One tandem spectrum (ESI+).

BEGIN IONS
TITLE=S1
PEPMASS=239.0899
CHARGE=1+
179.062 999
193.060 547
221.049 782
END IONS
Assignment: Best ion formula, uncertain: C12H15O5+. This scan alone may not settle the call. Much of the strong signal is not assigned to this ion. RT 629 s.

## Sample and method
Source: Homo sapiens
MS platform: LTQ Orbitrap Velos (Thermo Scientific)
This injection: material: maternal plasma
Dataset: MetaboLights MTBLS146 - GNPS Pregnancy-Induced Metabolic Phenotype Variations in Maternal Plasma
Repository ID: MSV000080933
